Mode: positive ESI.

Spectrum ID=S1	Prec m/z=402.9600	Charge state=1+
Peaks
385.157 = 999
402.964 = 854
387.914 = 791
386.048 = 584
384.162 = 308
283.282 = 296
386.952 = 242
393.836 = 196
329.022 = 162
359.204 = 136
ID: Reads as inorganic or metal-containing ion. A better scan would help confirm this. Observed at 3.1 min.

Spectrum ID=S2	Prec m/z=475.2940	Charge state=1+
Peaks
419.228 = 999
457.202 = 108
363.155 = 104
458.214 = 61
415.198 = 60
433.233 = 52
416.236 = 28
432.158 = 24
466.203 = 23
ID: Ion formula probably C28H44O4P+. A better scan would help confirm this. Some main peaks are unassigned, so the spectrum may be mixed. Observed at 3.1 min.

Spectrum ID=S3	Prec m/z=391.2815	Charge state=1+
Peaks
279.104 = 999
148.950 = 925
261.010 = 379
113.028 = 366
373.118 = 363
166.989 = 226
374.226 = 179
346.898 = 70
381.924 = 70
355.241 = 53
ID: Ion formula probably C24H39O4+. A better scan would help confirm this. Some main peaks are unassigned, so the spectrum may be mixed. Observed at 3.2 min.

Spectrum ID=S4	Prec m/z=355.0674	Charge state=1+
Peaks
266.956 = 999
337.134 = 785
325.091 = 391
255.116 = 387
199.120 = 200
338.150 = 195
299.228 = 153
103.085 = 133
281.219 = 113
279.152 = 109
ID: Reads as siloxane background ion. A better scan would help confirm this. Observed at 3.3 min.

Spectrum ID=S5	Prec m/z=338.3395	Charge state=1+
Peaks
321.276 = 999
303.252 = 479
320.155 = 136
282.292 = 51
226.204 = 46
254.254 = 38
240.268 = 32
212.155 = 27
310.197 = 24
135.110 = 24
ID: Ion formula probably C22H44NO+. A better scan would help confirm this. Some main peaks are unassigned, so the spectrum may be mixed. Observed at 3.3 min.

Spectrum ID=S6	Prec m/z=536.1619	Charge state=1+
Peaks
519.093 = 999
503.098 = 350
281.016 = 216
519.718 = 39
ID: Reads as siloxane background ion. A better scan would help confirm this. Observed at 3.4 min.

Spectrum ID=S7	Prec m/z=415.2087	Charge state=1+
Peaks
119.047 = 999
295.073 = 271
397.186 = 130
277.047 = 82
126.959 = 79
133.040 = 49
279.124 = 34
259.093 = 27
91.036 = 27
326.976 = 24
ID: Ion formula probably C24H31O6+. A better scan would help confirm this. Observed at 3.4 min.
Fragment ions: 119.047: C8H7O+

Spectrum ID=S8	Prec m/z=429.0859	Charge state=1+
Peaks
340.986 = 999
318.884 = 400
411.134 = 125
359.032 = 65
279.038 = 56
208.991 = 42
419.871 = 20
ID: Reads as siloxane background ion. A better scan would help confirm this. Observed at 3.5 min.

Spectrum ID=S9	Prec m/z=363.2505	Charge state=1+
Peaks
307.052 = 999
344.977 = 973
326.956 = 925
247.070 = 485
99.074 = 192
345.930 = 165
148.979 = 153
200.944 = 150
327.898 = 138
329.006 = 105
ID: Ion formula probably C22H35O4+. A better scan would help confirm this. Some main peaks are unassigned, so the spectrum may be mixed. Observed at 3.5 min.

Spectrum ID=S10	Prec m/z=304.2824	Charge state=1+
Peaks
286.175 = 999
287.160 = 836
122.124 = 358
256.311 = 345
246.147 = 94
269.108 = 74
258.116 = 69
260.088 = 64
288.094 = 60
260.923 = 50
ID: Composition C17H38NO3+; not identified further. A better scan would help confirm this. Some main peaks are unassigned, so the spectrum may be mixed. Observed at 3.7 min.

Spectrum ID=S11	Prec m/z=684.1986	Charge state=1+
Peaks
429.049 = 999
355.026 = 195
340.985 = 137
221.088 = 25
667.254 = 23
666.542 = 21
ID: Reads as siloxane background ion. A better scan would help confirm this. Observed at 3.8 min.

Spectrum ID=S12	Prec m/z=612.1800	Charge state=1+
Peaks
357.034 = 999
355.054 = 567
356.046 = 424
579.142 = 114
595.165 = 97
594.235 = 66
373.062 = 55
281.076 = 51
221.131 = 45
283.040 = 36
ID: Reads as siloxane background ion. A better scan would help confirm this. Observed at 3.8 min.

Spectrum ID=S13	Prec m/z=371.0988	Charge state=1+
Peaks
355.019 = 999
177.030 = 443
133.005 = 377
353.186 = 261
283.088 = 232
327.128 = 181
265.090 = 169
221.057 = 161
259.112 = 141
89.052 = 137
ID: Reads as siloxane background ion. A better scan would help confirm this. Observed at 4.0 min.

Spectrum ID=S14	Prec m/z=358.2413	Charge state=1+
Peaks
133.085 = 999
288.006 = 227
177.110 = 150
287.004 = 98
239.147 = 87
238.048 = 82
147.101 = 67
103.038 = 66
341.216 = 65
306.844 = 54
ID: Tentatively COCCOCCOCCOCCOCCOCCOCCO (C15H32O8, [M+NH4]+). Observed at 4.1 min.
Fragment ions: 103.038: C4H7O3+; 133.085: C6H13O3+; 147.101: C7H15O3+; 177.110: C8H17O4+; 239.147: C10H23O6+; 341.216: C15H33O8+
Structure candidates for C15H32O8 [M+NH4]+, most likely first: COCCOCCOCCOCCOCCOCCOCCO 60%; not listed 40%

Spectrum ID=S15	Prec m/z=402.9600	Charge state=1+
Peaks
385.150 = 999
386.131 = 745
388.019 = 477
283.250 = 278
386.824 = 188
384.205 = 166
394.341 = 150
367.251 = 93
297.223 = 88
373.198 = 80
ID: Reads as inorganic or metal-containing ion. A better scan would help confirm this. Observed at 4.1 min.

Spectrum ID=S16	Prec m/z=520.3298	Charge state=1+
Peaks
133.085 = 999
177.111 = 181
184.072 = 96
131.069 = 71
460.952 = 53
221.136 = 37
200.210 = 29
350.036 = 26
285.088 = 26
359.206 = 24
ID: [M+NH4]+ of C22H46O12, probably undecaethylene glycol, OCCOCCOCCOCCOCCOCCOCCOCCOCCOCCOCCO. Observed at 4.1 min.
Fragment ions: 131.069: C6H11O3+; 133.085: C6H13O3+ from *CCOCCOCCO; 177.111: C8H17O4+ from *CCOCCOCCOCCO
Structure candidates for C22H46O12 [M+NH4]+, most likely first: undecaethylene glycol, OCCOCCOCCOCCOCCOCCOCCOCCOCCOCCOCCO 85%; not listed 15%

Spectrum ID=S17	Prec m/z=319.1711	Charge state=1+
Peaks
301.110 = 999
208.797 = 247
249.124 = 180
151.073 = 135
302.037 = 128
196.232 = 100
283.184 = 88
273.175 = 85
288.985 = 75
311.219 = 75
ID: Ion formula probably C13H28NaO7+. This ion alone may not settle the call. Some main peaks are unassigned, so the spectrum may be mixed. Observed at 4.2 min.

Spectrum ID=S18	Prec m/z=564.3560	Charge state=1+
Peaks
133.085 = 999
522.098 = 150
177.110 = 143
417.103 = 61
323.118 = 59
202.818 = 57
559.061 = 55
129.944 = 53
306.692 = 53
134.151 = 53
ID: [M+NH4]+ of C24H50O13, probably dodecaethylene glycol, OCCOCCOCCOCCOCCOCCOCCOCCOCCOCCOCCOCCO. Observed at 4.2 min.
Fragment ions: 133.085: C6H13O3+ from *CCOCCOCCO; 177.110: C8H17O4+ from *CCOCCOCCOCCO
Structure candidates for C24H50O13 [M+NH4]+, most likely first: dodecaethylene glycol, OCCOCCOCCOCCOCCOCCOCCOCCOCCOCCOCCOCCO 81%; not listed 19%

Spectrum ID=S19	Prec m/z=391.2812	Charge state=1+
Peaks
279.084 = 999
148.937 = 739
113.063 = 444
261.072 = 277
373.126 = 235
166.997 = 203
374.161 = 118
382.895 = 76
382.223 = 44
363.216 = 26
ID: Ion formula probably C24H39O4+. A better scan would help confirm this. Some main peaks are unassigned, so the spectrum may be mixed. Observed at 4.3 min.

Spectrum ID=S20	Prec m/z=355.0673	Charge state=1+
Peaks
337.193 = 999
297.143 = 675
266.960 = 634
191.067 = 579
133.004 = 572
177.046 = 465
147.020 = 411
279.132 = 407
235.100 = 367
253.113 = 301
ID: Reads as siloxane background ion. A better scan would help confirm this. Observed at 4.3 min.

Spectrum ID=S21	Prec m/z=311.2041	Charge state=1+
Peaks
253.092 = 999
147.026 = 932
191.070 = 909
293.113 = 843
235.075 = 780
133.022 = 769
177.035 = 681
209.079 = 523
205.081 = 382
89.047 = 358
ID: Ion formula probably C14H31O7+. A better scan would help confirm this. Some main peaks are unassigned, so the spectrum may be mixed. Observed at 4.4 min.

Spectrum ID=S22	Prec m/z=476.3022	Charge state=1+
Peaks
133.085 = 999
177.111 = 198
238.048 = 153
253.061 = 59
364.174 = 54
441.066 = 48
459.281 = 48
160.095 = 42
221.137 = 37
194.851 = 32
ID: Tentatively decaethylene glycol, OCCOCCOCCOCCOCCOCCOCCOCCOCCOCCO (C20H42O11, [M+NH4]+). Class: Organooxygen compounds. Observed at 4.4 min.
Fragment ions: 133.085: C6H13O3+; 160.095: C7H14NO3+; 177.111: C8H17O4+; 459.281: C20H43O11+
Structure candidates for C20H42O11 [M+NH4]+, most likely first: decaethylene glycol, OCCOCCOCCOCCOCCOCCOCCOCCOCCOCCO 58%; not listed 42%

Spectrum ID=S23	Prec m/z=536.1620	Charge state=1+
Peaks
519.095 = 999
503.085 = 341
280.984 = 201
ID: Reads as siloxane background ion. A better scan would help confirm this. Observed at 4.4 min.

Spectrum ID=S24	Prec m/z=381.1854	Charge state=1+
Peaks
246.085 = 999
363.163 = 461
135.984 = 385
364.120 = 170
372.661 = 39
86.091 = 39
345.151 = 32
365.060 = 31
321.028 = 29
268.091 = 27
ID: Composition C16H25N6O5+; not identified further. A better scan would help confirm this. Some main peaks are unassigned, so the spectrum may be mixed. Observed at 4.5 min.

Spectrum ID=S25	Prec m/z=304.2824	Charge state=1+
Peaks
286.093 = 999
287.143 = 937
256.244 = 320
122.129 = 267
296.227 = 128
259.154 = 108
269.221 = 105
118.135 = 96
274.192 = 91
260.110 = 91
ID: Ion formula probably C17H38NO3+. A better scan would help confirm this. Some main peaks are unassigned, so the spectrum may be mixed. Observed at 4.7 min.

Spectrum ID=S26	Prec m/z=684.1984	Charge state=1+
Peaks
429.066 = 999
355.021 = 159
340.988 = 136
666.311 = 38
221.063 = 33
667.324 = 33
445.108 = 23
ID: Reads as siloxane background ion. A better scan would help confirm this. Observed at 4.8 min.

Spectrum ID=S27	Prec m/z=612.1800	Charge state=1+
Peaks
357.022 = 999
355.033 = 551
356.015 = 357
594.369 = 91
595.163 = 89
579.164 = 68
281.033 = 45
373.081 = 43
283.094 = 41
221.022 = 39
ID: Reads as siloxane background ion. A better scan would help confirm this. Observed at 4.9 min.

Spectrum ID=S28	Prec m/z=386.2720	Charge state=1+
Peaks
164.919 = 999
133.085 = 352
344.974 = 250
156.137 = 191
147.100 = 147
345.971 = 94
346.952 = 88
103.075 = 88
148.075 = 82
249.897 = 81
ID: Ion formula probably C17H40NO8+. Some main peaks are unassigned, so the spectrum may be mixed. Observed at 4.9 min.

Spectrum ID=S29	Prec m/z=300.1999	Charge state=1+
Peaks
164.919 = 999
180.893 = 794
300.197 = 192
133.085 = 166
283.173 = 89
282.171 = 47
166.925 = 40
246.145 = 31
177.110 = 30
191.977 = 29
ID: Composition C12H30NO7+; not identified further. Some main peaks are unassigned, so the spectrum may be mixed. Observed at 5.0 min.

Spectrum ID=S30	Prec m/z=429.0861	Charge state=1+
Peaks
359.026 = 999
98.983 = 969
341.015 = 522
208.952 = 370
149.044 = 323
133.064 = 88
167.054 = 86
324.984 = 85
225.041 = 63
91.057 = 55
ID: Reads as siloxane background ion. Observed at 5.0 min.

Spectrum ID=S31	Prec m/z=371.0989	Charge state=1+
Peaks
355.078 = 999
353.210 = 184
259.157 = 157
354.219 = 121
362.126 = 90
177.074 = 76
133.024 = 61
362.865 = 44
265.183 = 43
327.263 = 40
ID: Reads as siloxane background ion. A better scan would help confirm this. Observed at 5.1 min.

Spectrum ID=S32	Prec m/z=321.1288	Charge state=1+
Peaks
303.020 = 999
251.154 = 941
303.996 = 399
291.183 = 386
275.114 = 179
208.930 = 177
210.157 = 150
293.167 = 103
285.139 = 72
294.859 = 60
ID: Ion formula probably C15H22NaO6+. A better scan would help confirm this. Some main peaks are unassigned, so the spectrum may be mixed. Observed at 5.1 min.

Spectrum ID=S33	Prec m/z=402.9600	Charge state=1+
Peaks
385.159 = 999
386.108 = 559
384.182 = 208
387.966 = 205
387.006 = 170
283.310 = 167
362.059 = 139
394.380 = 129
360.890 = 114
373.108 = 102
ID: Reads as inorganic or metal-containing ion. A better scan would help confirm this. Observed at 5.2 min.

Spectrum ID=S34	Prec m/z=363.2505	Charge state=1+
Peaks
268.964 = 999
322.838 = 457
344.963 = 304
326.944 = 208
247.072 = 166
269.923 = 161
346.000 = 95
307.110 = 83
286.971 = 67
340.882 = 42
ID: Ion formula probably C22H35O4+. A better scan would help confirm this. Some main peaks are unassigned, so the spectrum may be mixed. Observed at 5.2 min.

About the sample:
Organism or sample type: Homo sapiens
MS platform: LTQ Orbitrap Velos
Preparation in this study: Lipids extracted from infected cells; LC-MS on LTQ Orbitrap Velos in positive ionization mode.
This injection: material: cells; time: 72 h post-infection; dose: MOI 5; method: lipidomics, positive ionization, LTQ Orbitrap Velos; treatment: icSARS-CoV delta ORF6 mutant infection; strain: 2B4
Data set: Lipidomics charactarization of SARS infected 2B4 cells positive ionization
Tags: proteomics
MassIVE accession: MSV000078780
